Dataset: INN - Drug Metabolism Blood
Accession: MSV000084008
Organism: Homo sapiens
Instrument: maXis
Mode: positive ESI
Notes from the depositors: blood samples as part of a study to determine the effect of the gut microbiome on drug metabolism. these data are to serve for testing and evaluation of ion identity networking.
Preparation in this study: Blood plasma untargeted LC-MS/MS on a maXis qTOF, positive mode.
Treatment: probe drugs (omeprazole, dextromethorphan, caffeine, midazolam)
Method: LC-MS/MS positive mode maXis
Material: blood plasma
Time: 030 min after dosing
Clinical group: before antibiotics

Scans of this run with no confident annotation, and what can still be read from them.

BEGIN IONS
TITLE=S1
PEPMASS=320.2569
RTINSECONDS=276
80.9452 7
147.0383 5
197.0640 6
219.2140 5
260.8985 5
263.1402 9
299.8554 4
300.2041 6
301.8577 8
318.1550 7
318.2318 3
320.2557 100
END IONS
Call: Best ion formula, uncertain: C20H34NO2+. A better scan would help confirm this.

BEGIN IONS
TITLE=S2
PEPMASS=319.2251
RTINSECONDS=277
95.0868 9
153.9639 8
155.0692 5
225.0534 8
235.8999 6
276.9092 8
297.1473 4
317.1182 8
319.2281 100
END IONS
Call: Best ion formula, uncertain: C20H31O3+. A better scan would help confirm this.

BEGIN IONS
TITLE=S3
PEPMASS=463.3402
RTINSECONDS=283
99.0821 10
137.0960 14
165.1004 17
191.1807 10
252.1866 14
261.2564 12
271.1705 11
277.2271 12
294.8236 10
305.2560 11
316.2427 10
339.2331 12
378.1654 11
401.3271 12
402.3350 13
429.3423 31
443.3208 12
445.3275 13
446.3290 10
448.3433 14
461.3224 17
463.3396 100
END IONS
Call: Best ion formula, uncertain: C28H47O5+. A better scan would help confirm this.

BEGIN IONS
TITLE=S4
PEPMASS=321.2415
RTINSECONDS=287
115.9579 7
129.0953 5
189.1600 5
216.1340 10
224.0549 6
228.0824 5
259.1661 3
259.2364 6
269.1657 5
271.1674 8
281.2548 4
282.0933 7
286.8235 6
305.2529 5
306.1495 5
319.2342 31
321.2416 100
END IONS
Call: Best ion formula, uncertain: C20H33O3+. A better scan would help confirm this.

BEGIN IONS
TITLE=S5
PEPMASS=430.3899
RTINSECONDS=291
99.1144 5
118.9697 4
121.1052 5
167.0399 4
173.1322 6 C13H17+
261.1486 4
271.2418 5
311.2975 47 C20H39O2+
312.2147 4
312.2979 19
313.3022 10
314.1666 5
317.2016 5
329.1260 5
371.2158 5
383.3482 4 C24H47O3+ (loss of CH5NO)
385.3268 4 C23H45O4+ (loss of C2H7N)
389.9301 4
413.0783 4
413.3067 6
428.1104 4
430.3881 100 precursor
END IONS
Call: Best ion formula, uncertain: C25H52NO4+. A better scan would help confirm this.

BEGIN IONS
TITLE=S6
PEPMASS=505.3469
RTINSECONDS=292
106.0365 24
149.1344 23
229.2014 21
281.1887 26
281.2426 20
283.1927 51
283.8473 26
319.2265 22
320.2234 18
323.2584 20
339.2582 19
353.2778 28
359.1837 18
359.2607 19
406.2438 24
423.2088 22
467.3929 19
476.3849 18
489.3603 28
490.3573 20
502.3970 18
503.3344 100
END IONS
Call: Best ion formula, uncertain: C28H50NaO6+. A better scan would help confirm this.

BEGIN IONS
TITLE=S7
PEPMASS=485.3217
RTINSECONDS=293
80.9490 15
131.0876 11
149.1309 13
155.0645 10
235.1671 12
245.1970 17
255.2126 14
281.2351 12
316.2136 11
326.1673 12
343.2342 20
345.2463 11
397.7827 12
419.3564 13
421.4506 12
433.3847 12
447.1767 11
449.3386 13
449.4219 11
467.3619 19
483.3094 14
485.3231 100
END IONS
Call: Best ion formula, uncertain: C28H46NaO5+. This ion alone may not settle the call. Some main peaks are unassigned, so the spectrum may be mixed.

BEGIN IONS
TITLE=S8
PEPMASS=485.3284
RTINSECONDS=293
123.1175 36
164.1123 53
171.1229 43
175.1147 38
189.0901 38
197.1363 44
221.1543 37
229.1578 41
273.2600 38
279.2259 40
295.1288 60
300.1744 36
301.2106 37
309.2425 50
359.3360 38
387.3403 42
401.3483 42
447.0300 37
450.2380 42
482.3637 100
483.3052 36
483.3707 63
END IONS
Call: Best ion formula, uncertain: C28H46NaO5+. This ion alone may not settle the call.

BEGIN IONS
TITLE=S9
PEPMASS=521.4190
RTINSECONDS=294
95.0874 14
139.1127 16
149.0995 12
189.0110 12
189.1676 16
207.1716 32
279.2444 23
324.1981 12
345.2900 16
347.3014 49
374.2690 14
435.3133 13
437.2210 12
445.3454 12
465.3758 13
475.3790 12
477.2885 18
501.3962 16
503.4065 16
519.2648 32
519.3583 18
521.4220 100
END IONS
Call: Best ion formula, uncertain: C32H57O5+. A better scan would help confirm this. Some main peaks are unassigned, so the spectrum may be mixed.

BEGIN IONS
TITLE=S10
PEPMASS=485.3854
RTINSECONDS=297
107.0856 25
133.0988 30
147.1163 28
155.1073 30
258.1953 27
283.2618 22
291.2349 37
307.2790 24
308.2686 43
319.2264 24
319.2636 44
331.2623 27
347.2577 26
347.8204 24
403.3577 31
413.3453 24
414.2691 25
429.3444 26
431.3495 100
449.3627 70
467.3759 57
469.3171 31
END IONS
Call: Mass differences fit H2O to 467.3759, 2 H2O to 449.3627, 3 H2O to 431.3495. Ranked ion formulas (unconfirmed): C29H49N4O2+ (87% of fragment height).

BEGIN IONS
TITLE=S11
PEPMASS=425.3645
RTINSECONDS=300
205.1237 7 C13H17O2+
207.2077 7
216.0128 8
217.1550 6
231.2120 7 C17H27+
235.1991 7
235.2436 8 C17H31+
309.1870 8
364.3272 6
367.8090 7
378.0639 8
382.3601 7
387.3472 6 C23H47O4+ (loss of C3H2)
388.2531 9
389.3397 100 C26H45O2+ (loss of 2 H2O)
390.2499 6
390.3102 8
390.3488 47
391.3416 27
403.2166 7
405.1969 8
407.3459 7
END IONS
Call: Ion C26H49O4+, likely [M+H]+ of C26H48O4; structure open. A better scan would help confirm this.

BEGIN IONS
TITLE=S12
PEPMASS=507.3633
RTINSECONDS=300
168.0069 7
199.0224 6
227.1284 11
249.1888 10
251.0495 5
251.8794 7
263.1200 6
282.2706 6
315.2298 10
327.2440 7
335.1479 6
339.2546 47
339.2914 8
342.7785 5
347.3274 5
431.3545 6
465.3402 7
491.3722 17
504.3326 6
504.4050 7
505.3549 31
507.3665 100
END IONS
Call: Best ion formula, uncertain: C28H52NaO6+. A better scan would help confirm this.

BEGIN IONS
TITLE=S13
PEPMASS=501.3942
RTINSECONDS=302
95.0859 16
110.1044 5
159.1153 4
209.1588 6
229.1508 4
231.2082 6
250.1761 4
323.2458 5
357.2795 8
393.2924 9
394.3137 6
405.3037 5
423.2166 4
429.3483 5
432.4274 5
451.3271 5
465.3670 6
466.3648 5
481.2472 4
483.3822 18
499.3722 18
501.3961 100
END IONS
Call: Best ion formula, uncertain: C32H53O4+. A better scan would help confirm this.

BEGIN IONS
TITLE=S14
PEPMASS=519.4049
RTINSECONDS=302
115.0798 11
151.1094 18
159.1190 12
187.1503 14 C14H19+
197.1322 11 C15H17+
263.2030 14 C17H27O2+
297.1299 11
341.2884 14
371.2962 27 C25H39O2+
374.2895 15
407.3131 18 C25H43O4+
458.9125 12
465.3684 19 C32H49O2+ (loss of 3 H2O)
475.3779 30 C30H51O4+ (loss of C2H4O)
481.3616 12
483.3843 37 C32H51O3+ (loss of 2 H2O)
484.3923 13
499.3747 17
501.3918 100 C32H53O4+ (loss of H2O)
502.4010 39
503.3941 14
516.3691 12
END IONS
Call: Ion C32H55O5+, likely [M+H]+ of C32H54O5; structure open. A better scan would help confirm this.

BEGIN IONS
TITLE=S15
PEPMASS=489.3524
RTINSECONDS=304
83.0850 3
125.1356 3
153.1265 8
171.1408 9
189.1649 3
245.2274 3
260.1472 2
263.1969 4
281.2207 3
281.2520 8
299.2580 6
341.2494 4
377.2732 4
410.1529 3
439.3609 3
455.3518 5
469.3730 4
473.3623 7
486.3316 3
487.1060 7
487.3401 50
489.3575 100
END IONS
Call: Composition C30H49O5+; not identified further. A better scan would help confirm this.

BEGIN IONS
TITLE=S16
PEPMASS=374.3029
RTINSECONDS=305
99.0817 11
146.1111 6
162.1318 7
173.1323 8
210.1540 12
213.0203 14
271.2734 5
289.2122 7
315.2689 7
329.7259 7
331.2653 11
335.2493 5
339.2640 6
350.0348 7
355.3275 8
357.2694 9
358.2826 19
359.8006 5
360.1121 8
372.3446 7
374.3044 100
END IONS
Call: Composition C22H41NNaO2+; not identified further. This ion alone may not settle the call.

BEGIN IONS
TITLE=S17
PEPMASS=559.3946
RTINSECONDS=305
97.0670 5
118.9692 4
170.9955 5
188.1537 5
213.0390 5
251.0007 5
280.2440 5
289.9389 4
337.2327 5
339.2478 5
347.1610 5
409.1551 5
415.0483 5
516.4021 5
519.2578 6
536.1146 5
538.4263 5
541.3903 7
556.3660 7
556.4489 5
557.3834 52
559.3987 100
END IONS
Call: Best ion formula, uncertain: C32H56NaO6+. This ion alone may not settle the call.

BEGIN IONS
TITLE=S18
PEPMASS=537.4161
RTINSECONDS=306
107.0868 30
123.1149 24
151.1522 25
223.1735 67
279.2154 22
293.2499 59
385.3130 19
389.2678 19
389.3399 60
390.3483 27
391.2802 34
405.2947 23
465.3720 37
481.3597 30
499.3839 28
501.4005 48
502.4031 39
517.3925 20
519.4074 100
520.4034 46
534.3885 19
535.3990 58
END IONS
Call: Best ion formula, uncertain: C32H57O6+. A better scan would help confirm this.

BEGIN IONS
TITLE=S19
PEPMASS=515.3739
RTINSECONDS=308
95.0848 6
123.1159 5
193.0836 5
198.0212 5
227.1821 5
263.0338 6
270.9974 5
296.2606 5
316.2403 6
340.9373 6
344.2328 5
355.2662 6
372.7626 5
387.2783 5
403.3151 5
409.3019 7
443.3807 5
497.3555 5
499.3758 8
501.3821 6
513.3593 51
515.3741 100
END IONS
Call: Best ion formula, uncertain: C30H52NaO5+. This ion alone may not settle the call.

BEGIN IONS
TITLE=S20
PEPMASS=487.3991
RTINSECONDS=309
93.0694 12 C7H9+
121.0995 22 C9H13+
125.1319 13 C9H17+
135.1174 13 C10H15+
155.1083 17 C9H15O2+
167.1443 17 C11H19O+
171.1399 100 C10H19O2+
173.1199 18
208.0913 13
245.2324 33
260.1403 16
263.2073 13
263.2317 19
281.2508 84 C18H33O2+
282.2529 28
299.2552 47 C18H35O3+
300.2606 21
375.3148 14 C21H43O5+
422.3719 13
473.3634 16
485.3283 42
485.3822 17
END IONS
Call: Best ion formula, uncertain: C28H55O6+.
Chance of each structure for C28H54O6 [M+H]+: CCCCCCCCC(O)C(CCCCCCCC(=O)O)OC(=O)CC(C)CCCC(C)(C)O, p=0.06; CCCCCCCCC(OC(=O)CC(C)CCCC(C)(C)O)C(O)CCCCCCCC(=O)O, p=0.06; (5-decanoylperoxy-2,5-dimethylhexan-2-yl) decaneperoxoate, CCCCCCCCCC(=O)OOC(C)(C)CCC(C)(C)OOC(=O)CCCCCCCCC, p=0.04; none of these, p=0.84

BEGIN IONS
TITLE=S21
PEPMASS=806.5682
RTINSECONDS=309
86.0981 3
116.0797 3
125.0042 2
146.9850 4 C4H4O4P+
184.0742 100
185.0785 5
187.0083 2
215.1571 2
279.2396 2
326.2682 2
334.1056 2
335.1466 2
371.1661 2
381.2806 3
400.7370 2
523.2681 3
621.4800 3
698.1958 2
737.5560 2
750.5083 3
756.2328 3
806.5699 38 precursor
END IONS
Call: Ion C46H81NO8P+, likely [M+H]+ of C46H80NO8P; structure open. Likely class: Glycerophospholipids. A better scan would help confirm this.

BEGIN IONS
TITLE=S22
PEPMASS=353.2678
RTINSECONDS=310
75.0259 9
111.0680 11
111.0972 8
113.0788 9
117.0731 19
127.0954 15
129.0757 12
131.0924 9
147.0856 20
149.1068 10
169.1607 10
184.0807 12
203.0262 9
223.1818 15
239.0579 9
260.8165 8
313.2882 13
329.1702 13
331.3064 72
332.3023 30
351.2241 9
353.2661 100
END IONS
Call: Composition C19H38NaO4+; not identified further. This ion alone may not settle the call. Some main peaks are unassigned, so the spectrum may be mixed.
